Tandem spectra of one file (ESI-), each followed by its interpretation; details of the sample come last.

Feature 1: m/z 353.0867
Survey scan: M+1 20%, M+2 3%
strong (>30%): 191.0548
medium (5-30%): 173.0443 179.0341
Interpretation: [M-H]- of C16H18O9, probably Chlorogenic Acid, O=C(C=Cc1ccc(O)c(O)c1)OC1CC(O)(C(=O)O)CC(O)C1O. Likely class: Organooxygen compounds. Estimated probability 0.89. It comes off at 8.3 min. CE 30.
Fragment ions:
m/z 173.0443 C7H9O5- (*C1CC(O)(C(=O)O)CC(O)C1O)
m/z 179.0341 C9H7O4- caffeate
m/z 191.0548 C7H11O6- quinate
Structure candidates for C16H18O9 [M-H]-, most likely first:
Chlorogenic Acid, O=C(C=Cc1ccc(O)c(O)c1)OC1CC(O)(C(=O)O)CC(O)C1O: 0.89
not listed: 0.11

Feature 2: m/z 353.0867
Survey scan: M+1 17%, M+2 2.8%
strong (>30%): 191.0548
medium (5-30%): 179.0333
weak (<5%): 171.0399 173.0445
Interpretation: [M-H]- of C16H18O9, probably Chlorogenic Acid, O=C(C=Cc1ccc(O)c(O)c1)OC1CC(O)(C(=O)O)CC(O)C1O. Likely class: Organooxygen compounds. Estimated probability 0.89. It comes off at 8.1 min. CE 30.
Fragment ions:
m/z 179.0333 C9H7O4- caffeate
m/z 191.0548 C7H11O6- quinate
Structure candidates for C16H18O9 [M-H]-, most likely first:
Chlorogenic Acid, O=C(C=Cc1ccc(O)c(O)c1)OC1CC(O)(C(=O)O)CC(O)C1O: 0.89
not listed: 0.11

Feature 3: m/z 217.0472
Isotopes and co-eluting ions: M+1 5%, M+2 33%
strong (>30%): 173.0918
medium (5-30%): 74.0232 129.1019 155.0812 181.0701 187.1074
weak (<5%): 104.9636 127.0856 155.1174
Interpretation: Best ion formula, uncertain: C6H14ClO6-. Much of the strong signal is not assigned to this ion. It comes off at 8.2 min. CE 30.

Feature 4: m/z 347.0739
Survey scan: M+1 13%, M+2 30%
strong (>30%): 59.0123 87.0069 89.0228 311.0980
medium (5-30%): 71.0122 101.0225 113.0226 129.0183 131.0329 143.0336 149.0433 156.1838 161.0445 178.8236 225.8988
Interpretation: Best ion formula, uncertain: C11H20ClO10-. Estimated probability 0.66. It comes off at 8.2 min. CE 30.
Fragment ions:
m/z 59.0123 C2H3O2-
m/z 71.0122 C3H3O2-
m/z 87.0069 C3H3O3-
m/z 89.0228 C3H5O3-
m/z 101.0225 C4H5O3-
m/z 113.0226 C5H5O3-
m/z 129.0183 C5H5O4-
m/z 131.0329 C5H7O4-
m/z 143.0336 C6H7O4-
m/z 149.0433 C5H9O5- (loss of C6H11ClO5)
m/z 161.0445 C6H9O5- (loss of C5H11ClO5)
m/z 311.0980 C11H19O10- (loss of HCl)
Structure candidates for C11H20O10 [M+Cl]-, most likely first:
Arabino-galactose, OCC1OC(O)C(O)C(OC2OCC(O)C(O)C2O)C1O: 0.04
Vicianose, OC1COC(OCC2OC(O)C(O)C(O)C2O)C(O)C1O: 0.04
beta-Gal-(1->3)-Ara, OCC1OC(OC2C(O)COC(O)C2O)C(O)C(O)C1O: 0.03
not listed: 0.89

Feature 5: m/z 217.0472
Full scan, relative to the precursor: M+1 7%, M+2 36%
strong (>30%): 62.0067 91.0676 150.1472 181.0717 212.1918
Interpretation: Best ion formula, uncertain: C6H14ClO6-. This scan alone may not settle the call. Much of the strong signal is not assigned to this ion. It comes off at 8.3 min. CE 30.

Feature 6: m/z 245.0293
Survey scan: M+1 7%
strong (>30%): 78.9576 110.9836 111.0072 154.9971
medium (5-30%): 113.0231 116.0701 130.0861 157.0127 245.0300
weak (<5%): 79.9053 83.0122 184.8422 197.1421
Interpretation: Best ion formula, uncertain: C9H9O8-. Estimated probability 0.73. It comes off at 8.3 min. CE 30.
Fragment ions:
m/z 83.0122 C4H3O2- (loss of C5H6O6)
m/z 111.0072 C5H3O3- (loss of C4H6O5)
m/z 113.0231 C5H5O3- (loss of C4H4O5)
m/z 157.0127 C6H5O5- (loss of C3H4O3)
m/z 245.0300 C9H9O8- (precursor)

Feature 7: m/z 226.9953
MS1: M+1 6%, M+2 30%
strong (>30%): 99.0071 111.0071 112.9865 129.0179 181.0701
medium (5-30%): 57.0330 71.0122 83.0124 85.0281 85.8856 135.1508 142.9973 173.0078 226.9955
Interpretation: Ion C6H8ClO7-, likely [M-H]- of C6H9ClO7; structure open. This scan alone may not settle the call. Estimated probability 0.75. It comes off at 8.2 min. CE 30.
Fragment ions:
m/z 57.0330 C3H5O- (loss of C3H3ClO6)
m/z 71.0122 C3H3O2- (loss of C3H5ClO5)
m/z 83.0124 C4H3O2- (loss of C2H5ClO5)
m/z 85.0281 C4H5O2- (loss of C2H3ClO5)
m/z 99.0071 C4H3O3- (loss of C2H5ClO4)
m/z 111.0071 C5H3O3- (loss of CH5ClO4)
m/z 112.9865 C4HO4- (loss of C2H7ClO3)
m/z 129.0179 C5H5O4- (loss of CH3ClO3)
m/z 142.9973 C5H3O5- (loss of CH5ClO2)
m/z 173.0078 C6H5O6- (loss of H3ClO)
m/z 226.9955 C6H8ClO7- (precursor)
Structure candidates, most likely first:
O=C1OC(C(O)CO)C2(O)OC12O as [M+Cl]-: 0.06
5-[(1S)-1,2-dihydroxyethyl]-4-hydroperoxyoxolane-2,3-dione, O=C1OC(C(O)CO)C(OO)C1=O as [M+Cl]-: 0.05
5-[(1S)-1,2-dihydroxyethyl]-3,3-dihydroxyoxolane-2,4-dione, O=C1OC(C(O)CO)C(=O)C1(O)O as [M+Cl]-: 0.05
O=C(O)C(O)C(O)C(Cl)C(O)C(=O)O as [M-H]- (in silico): 0.03
not listed: 0.81

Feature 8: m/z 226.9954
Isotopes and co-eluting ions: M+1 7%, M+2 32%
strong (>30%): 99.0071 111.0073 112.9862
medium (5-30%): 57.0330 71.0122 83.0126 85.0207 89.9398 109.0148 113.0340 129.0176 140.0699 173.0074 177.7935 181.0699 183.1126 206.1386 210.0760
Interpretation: Best ion formula, uncertain: C6H8ClO7-. Estimated probability 0.60. It comes off at 8.3 min. CE 30.
Fragment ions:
m/z 57.0330 C3H5O- (loss of C3H3ClO6)
m/z 71.0122 C3H3O2- (loss of C3H5ClO5)
m/z 83.0126 C4H3O2- (loss of C2H5ClO5)
m/z 99.0071 C4H3O3- (loss of C2H5ClO4)
m/z 109.0148 C2H5O5- (loss of C4H3ClO2)
m/z 111.0073 C5H3O3- (loss of CH5ClO4)
m/z 112.9862 C4HO4- (loss of C2H7ClO3)
m/z 129.0176 C5H5O4- (loss of CH3ClO3)
m/z 173.0074 C6H5O6- (loss of H3ClO)
Structure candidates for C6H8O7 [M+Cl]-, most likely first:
O=C1OC(C(O)CO)C2(O)OC12O: 0.08
5-[(1S)-1,2-dihydroxyethyl]-3,3-dihydroxyoxolane-2,4-dione, O=C1OC(C(O)CO)C(=O)C1(O)O: 0.07
5-[(1S)-1,2-dihydroxyethyl]-3,4,5-trihydroxyfuran-2-one, O=C1OC(O)(C(O)CO)C(O)=C1O: 0.06
O=C1OC(C(O)CO)C(O)=C1OO: 0.06
O=C1OC(C(O)CO)C(O)(O)C1=O (in silico): 0.05
not listed: 0.68

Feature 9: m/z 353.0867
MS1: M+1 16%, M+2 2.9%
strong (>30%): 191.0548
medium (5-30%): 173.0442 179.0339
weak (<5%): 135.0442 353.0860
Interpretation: [M-H]- of C16H18O9, probably Chlorogenic Acid, O=C(C=Cc1ccc(O)c(O)c1)OC1CC(O)(C(=O)O)CC(O)C1O. Likely class: Organooxygen compounds. Estimated probability 0.89. It comes off at 8.3 min. CE 30.
Fragment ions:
m/z 173.0442 C7H9O5- (*C1CC(O)(C(=O)O)CC(O)C1O)
m/z 179.0339 C9H7O4- caffeate
m/z 191.0548 C7H11O6- quinate
m/z 353.0860 C16H17O9- (precursor)
Structure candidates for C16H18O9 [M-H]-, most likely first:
Chlorogenic Acid, O=C(C=Cc1ccc(O)c(O)c1)OC1CC(O)(C(=O)O)CC(O)C1O: 0.89
not listed: 0.11

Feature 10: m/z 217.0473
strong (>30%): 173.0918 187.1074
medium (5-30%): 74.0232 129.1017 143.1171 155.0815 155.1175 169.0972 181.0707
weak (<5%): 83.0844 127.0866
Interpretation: Best ion formula, uncertain: C6H14ClO6-. Much of the strong signal is not assigned to this ion. The spectrum may be mixed. It comes off at 8.1 min. CE 30.

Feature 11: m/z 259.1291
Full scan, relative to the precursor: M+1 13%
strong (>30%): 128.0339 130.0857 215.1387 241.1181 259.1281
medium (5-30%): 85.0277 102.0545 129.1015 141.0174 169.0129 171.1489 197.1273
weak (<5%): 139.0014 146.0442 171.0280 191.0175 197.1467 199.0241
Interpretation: [M-H]- of C11H20N2O5; a weak lead is Leu-Glu, CC(C)CC(N)C(=O)NC(CCC(=O)O)C(=O)O or something close to it. Likely class: Carboxylic acids and derivatives. Estimated probability 0.68. It comes off at 8.1 min. CE 30.
Fragment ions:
m/z 85.0277 C4H5O2- (loss of C7H14N2O3)
m/z 102.0545 C4H8NO2- (loss of C7H11NO3)
m/z 128.0339 C5H6NO3- (loss of C6H13NO2)
m/z 129.1015 C6H13N2O- (loss of C5H6O4)
m/z 130.0857 C6H12NO2- (loss of C5H7NO3)
m/z 141.0174 C6H5O4- (loss of C5H14N2O)
m/z 171.1489 C9H19N2O- (loss of C2O4)
m/z 197.1273 C10H17N2O2- (loss of CH2O3)
m/z 215.1387 C10H19N2O3- (loss of CO2)
m/z 241.1181 C11H17N2O4- (loss of H2O)
m/z 259.1281 C11H19N2O5- (precursor)
Structure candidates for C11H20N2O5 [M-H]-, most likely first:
Leu-Glu, CC(C)CC(N)C(=O)NC(CCC(=O)O)C(=O)O: 0.10
Isoleucylglutamate, CCC(C)C(N)C(=O)NC(CCC(=O)O)C(=O)O: 0.07
not listed: 0.83

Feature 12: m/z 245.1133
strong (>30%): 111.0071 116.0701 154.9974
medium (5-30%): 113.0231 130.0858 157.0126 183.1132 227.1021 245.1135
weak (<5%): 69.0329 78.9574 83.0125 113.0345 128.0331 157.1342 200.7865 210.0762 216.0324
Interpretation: Ion C10H17N2O5-, likely [M-H]- of C10H18N2O5; structure open. Likely class: Carboxylic acids and derivatives. This scan alone may not settle the call. Estimated probability 0.93. The spectrum may be mixed. It comes off at 8.3 min. CE 30.
Fragment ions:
m/z 83.0125 C4H3O2- (loss of C6H14N2O3)
m/z 111.0071 C5H3O3- (loss of C5H14N2O2)
m/z 113.0231 C5H5O3- (loss of C5H12N2O2)
m/z 116.0701 C5H10NO2- (loss of C5H7NO3)
m/z 130.0858 C6H12NO2- (loss of C4H5NO3)
m/z 157.0126 C6H5O5- (loss of C4H12N2)
m/z 183.1132 C9H15N2O2- (loss of CH2O3)
m/z 227.1021 C10H15N2O4- (loss of H2O)
m/z 245.1135 C10H17N2O5- (precursor)
Structure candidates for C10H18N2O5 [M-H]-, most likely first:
Ile-Asp, CCC(C)C(N)C(=O)NC(CC(=O)O)C(=O)O: 0.23
Leu-Asp, CC(C)CC(N)C(=O)NC(CC(=O)O)C(=O)O: 0.18
not listed: 0.59

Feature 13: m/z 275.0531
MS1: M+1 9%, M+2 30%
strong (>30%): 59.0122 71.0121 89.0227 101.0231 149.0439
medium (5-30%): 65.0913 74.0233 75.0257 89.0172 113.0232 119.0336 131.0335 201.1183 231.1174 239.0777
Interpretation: Best ion formula, uncertain: C8H16ClO8-. Estimated probability 0.52. It comes off at 8.2 min. CE 30.
Fragment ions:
m/z 59.0122 C2H3O2-
m/z 71.0121 C3H3O2-
m/z 89.0172 C4H6Cl- (loss of C4H10O8)
m/z 89.0227 C3H5O3- (loss of C5H11ClO5)
m/z 101.0231 C4H5O3- (loss of C4H11ClO5)
m/z 113.0232 C5H5O3- (loss of C3H11ClO5)
m/z 119.0336 C4H7O4- (loss of C4H9ClO4)
m/z 131.0335 C5H7O4- (loss of C3H9ClO4)
m/z 149.0439 C5H9O5- (loss of C3H7ClO3)
Structure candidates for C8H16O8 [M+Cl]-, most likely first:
OCC(O)C(O)C1OC(O)(CO)C(O)C1O: 0.30
OCC(O)C1OC(O)C(O)(CO)C(O)C1O: 0.04
glycero-galacto-Octulose, OCC(O)C1OC(O)(CO)C(O)C(O)C1O: 0.03
not listed: 0.63

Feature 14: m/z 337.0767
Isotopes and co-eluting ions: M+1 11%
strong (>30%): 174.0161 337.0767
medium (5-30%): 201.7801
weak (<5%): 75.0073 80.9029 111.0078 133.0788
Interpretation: [M-H]- of C12H18O11; a weak lead is ascorbyl glucoside, O=C1OC(C(O)CO)C(O)=C1OC1OC(CO)C(O)C(O)C1O or something close to it. Estimated probability 0.64. It comes off at 8.2 min. CE 30.
Fragment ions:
m/z 75.0073 C2H3O3-
m/z 111.0078 C5H3O3-
m/z 337.0767 C12H17O11- (precursor)
Structure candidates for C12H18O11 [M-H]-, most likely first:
ascorbyl glucoside, O=C1OC(C(O)CO)C(O)=C1OC1OC(CO)C(O)C(O)C1O: 0.64
CC1OC(OOC2=C(O)C(C(O)CO)OC2=O)C(O)C(O)C1O: 0.06
not listed: 0.30

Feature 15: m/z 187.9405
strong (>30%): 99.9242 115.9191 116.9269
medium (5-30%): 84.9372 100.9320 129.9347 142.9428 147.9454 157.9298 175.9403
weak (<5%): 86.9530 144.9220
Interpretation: Likely inorganic or metal-containing ion. Estimated probability 0.80. It comes off at 8.3 min. CE 30.

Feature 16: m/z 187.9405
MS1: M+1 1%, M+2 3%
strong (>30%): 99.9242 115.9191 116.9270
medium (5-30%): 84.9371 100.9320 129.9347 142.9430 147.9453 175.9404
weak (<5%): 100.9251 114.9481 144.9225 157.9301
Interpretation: Likely inorganic or metal-containing ion. Estimated probability 0.80. It comes off at 8.2 min. CE 30.

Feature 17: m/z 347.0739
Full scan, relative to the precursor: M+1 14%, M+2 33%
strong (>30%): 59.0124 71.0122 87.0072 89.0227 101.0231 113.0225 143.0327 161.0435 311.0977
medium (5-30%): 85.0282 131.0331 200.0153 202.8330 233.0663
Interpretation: Best ion formula, uncertain: C11H20ClO10-. Estimated probability 0.66. It comes off at 8.3 min. CE 30.
Fragment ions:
m/z 59.0124 C2H3O2-
m/z 71.0122 C3H3O2-
m/z 85.0282 C4H5O2-
m/z 87.0072 C3H3O3-
m/z 89.0227 C3H5O3-
m/z 101.0231 C4H5O3-
m/z 113.0225 C5H5O3-
m/z 131.0331 C5H7O4-
m/z 143.0327 C6H7O4-
m/z 161.0435 C6H9O5- (loss of C5H11ClO5)
m/z 233.0663 C9H13O7- (loss of C2H7ClO3)
m/z 311.0977 C11H19O10- (loss of HCl)
Structure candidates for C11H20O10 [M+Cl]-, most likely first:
Arabino-galactose, OCC1OC(O)C(O)C(OC2OCC(O)C(O)C2O)C1O: 0.04
Vicianose, OC1COC(OCC2OC(O)C(O)C(O)C2O)C(O)C1O: 0.04
beta-Gal-(1->3)-Ara, OCC1OC(OC2C(O)COC(O)C2O)C(O)C(O)C1O: 0.03
not listed: 0.89

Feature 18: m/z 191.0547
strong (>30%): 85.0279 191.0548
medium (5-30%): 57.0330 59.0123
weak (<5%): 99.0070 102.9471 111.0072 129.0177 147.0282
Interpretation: [M-H]- of C7H12O6, probably Quinic acid, O=C(O)C1(O)CC(O)C(O)C(O)C1. Estimated probability 0.81. The spectrum may be mixed. It comes off at 8.3 min. CE 30.
Fragment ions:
m/z 57.0330 C3H5O- (loss of C4H6O5)
m/z 59.0123 C2H3O2- acetate or sugar cross-ring ion
m/z 85.0279 C4H5O2- (loss of C3H6O4)
m/z 147.0282 C5H7O5- (loss of C2H4O)
m/z 191.0548 C7H11O6- (precursor)
Structure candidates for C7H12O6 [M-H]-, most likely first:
Quinic acid, O=C(O)C1(O)CC(O)C(O)C(O)C1: 0.81
not listed: 0.19

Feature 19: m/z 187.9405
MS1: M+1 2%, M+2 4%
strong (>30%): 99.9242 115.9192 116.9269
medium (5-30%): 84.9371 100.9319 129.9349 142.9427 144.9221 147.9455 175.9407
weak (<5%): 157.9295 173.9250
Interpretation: Likely inorganic or metal-containing ion. Estimated probability 0.80. It comes off at 8.4 min. CE 30.

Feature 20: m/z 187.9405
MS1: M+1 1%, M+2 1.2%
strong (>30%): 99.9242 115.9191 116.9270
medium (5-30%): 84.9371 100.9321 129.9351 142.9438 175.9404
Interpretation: Likely inorganic or metal-containing ion. Estimated probability 0.80. It comes off at 8.1 min. CE 30.

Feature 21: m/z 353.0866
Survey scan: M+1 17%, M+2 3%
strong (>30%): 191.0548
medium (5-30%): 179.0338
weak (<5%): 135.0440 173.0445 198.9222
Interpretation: [M-H]- of C16H18O9; probably Chlorogenic Acid, O=C(C=Cc1ccc(O)c(O)c1)OC1CC(O)(C(=O)O)CC(O)C1O or a near isomer. Estimated probability 0.89. It comes off at 8.2 min. CE 30.
Fragment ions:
m/z 173.0445 C7H9O5- (loss of C9H8O4)
m/z 179.0338 C9H7O4- (loss of C7H10O5)
m/z 191.0548 C7H11O6- (loss of C9H6O3)
Structure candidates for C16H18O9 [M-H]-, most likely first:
Chlorogenic Acid, O=C(C=Cc1ccc(O)c(O)c1)OC1CC(O)(C(=O)O)CC(O)C1O: 0.26
Cryptochlorogenic acid, O=C(C=Cc1ccc(O)c(O)c1)OC1C(O)CC(O)(C(=O)O)CC1O: 0.14
1-Caffeoylquinic acid, O=C(C=Cc1ccc(O)c(O)c1)OC1(C(=O)O)CC(O)C(O)C(O)C1: 0.08
not listed: 0.52

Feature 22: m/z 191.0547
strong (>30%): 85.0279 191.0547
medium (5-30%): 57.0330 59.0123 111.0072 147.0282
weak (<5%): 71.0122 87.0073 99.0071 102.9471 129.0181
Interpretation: [M-H]- of C7H12O6, probably Quinic acid, O=C(O)C1(O)CC(O)C(O)C(O)C1. Estimated probability 0.81. The spectrum may be mixed. It comes off at 8.3 min. CE 30.
Fragment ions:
m/z 57.0330 C3H5O- (loss of C4H6O5)
m/z 59.0123 C2H3O2- acetate or sugar cross-ring ion
m/z 85.0279 C4H5O2- (loss of C3H6O4)
m/z 111.0072 C5H3O3- (loss of C2H8O3)
m/z 147.0282 C5H7O5- (loss of C2H4O)
m/z 191.0547 C7H11O6- (precursor)
Structure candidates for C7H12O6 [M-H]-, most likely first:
Quinic acid, O=C(O)C1(O)CC(O)C(O)C(O)C1: 0.81
not listed: 0.19

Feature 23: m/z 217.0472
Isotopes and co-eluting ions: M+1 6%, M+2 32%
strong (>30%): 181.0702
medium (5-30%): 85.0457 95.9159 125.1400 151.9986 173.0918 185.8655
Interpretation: Best ion formula, uncertain: C6H14ClO6-. This scan alone may not settle the call. Much of the strong signal is not assigned to this ion. It comes off at 8.3 min. CE 30.

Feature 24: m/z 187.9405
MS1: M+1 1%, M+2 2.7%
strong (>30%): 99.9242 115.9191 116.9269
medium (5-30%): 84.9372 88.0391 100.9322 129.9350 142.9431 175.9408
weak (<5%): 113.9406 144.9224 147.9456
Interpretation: Likely inorganic or metal-containing ion. Estimated probability 0.80. It comes off at 8.2 min. CE 30.

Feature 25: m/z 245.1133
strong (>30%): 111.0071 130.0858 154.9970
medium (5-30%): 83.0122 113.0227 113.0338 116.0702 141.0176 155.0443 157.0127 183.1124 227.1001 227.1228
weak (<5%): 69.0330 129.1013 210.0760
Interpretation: Ion C10H17N2O5-, likely [M-H]- of C10H18N2O5; structure open. Likely class: Carboxylic acids and derivatives. This scan alone may not settle the call. Estimated probability 0.93. The spectrum may be mixed. It comes off at 8.2 min. CE 30.
Fragment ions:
m/z 83.0122 C4H3O2- (loss of C6H14N2O3)
m/z 111.0071 C5H3O3- (loss of C5H14N2O2)
m/z 113.0227 C5H5O3- (loss of C5H12N2O2)
m/z 113.0338 C4H5N2O2- (loss of C6H12O3)
m/z 116.0702 C5H10NO2- (loss of C5H7NO3)
m/z 130.0858 C6H12NO2- (loss of C4H5NO3)
m/z 141.0176 C6H5O4- (loss of C4H12N2O)
m/z 155.0443 C6H7N2O3- (loss of C4H10O2)
m/z 157.0127 C6H5O5- (loss of C4H12N2)
m/z 183.1124 C9H15N2O2- (loss of CH2O3)
m/z 227.1001 C10H15N2O4- (loss of H2O)
Structure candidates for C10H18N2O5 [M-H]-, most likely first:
Ile-Asp, CCC(C)C(N)C(=O)NC(CC(=O)O)C(=O)O: 0.23
Leu-Asp, CC(C)CC(N)C(=O)NC(CC(=O)O)C(=O)O: 0.18
not listed: 0.59

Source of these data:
Species: Homo sapiens
Instrument: Thermo Q Exactive Plus Orbitrap
Study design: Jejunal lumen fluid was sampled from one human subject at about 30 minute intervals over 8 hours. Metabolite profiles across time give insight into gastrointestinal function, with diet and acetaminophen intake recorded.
Material: jejunum lumen supernatant
Time: time point 7
Method: HILIC, negative mode
This injection: factor: Time point 7
Title: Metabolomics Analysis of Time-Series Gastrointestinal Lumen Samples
